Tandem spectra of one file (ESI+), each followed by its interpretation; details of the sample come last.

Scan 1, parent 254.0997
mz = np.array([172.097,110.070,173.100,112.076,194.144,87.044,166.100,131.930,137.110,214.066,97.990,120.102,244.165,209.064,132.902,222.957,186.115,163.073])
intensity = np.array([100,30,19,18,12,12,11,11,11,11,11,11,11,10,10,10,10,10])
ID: Fragments with one fitting formula: 120.102 C5H14NO2+, 87.044 C4H7O2+. Observed at 89 s.

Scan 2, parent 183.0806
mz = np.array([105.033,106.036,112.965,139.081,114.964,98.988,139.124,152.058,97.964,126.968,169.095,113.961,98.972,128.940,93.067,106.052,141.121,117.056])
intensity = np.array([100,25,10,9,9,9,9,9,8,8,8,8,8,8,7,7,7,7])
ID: [M+H]+ of C13H10O; best candidate, uncertain: Benzophenone, O=C(c1ccccc1)c1ccccc1. Confidence 0.57. Observed at 135 s.
Annotated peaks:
105.033: C7H5O+
Candidates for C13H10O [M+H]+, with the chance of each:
Benzophenone, O=C(c1ccccc1)c1ccccc1 (0.57)
Atractylodin, CC=CC#CC#CC=Cc1ccco1 (0.07)
something else (0.36)

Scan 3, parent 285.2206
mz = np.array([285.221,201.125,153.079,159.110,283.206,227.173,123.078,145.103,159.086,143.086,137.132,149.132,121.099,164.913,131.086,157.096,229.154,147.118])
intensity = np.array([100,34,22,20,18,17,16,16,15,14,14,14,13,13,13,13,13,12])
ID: Best ion formula, uncertain: C20H29O+. Observed at 174 s.

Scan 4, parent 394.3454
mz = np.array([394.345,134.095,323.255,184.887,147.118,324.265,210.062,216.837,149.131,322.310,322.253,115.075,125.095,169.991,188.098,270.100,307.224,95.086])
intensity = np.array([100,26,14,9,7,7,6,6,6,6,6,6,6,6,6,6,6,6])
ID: Best ion formula, uncertain: C28H44N+. This scan alone may not settle the call. Observed at 174 s.

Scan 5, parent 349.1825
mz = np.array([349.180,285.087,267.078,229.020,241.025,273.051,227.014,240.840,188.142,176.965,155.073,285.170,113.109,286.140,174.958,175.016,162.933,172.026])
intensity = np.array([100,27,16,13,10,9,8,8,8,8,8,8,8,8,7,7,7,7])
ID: Fragments with one fitting formula: 113.109 C6H13N2+. Observed at 317 s.

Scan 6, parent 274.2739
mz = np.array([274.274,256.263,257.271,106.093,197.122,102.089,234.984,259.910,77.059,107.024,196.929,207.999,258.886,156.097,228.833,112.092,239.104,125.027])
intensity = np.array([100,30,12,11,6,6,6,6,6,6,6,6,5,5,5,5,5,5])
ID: Best ion formula, uncertain: C16H36NO2+. Observed at 360 s.

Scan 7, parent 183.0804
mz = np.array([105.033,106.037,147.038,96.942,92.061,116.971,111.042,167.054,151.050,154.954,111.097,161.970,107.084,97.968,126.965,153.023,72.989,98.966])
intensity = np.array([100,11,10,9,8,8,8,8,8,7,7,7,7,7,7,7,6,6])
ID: Best ion formula, uncertain: C13H11O+. Confidence 0.63. Observed at 376 s.
Annotated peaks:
105.033: C7H5O+
Candidates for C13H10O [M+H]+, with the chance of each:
Benzophenone, O=C(c1ccccc1)c1ccccc1 (0.43)
Atractylodin, CC=CC#CC#CC=Cc1ccco1 (0.06)
something else (0.51)

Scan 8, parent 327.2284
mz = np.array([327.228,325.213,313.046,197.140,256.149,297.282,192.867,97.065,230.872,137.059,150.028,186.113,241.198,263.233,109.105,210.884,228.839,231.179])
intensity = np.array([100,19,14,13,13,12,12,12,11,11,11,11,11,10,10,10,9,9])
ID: Best ion formula, uncertain: C20H32NaO2+. Another ion of the same compound would help confirm this. Observed at 398 s.

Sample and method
MS platform: maXis
Run type: blank
Data set: Cave Bacteria Metabolic Profiling
Keywords: Cave Bacteria
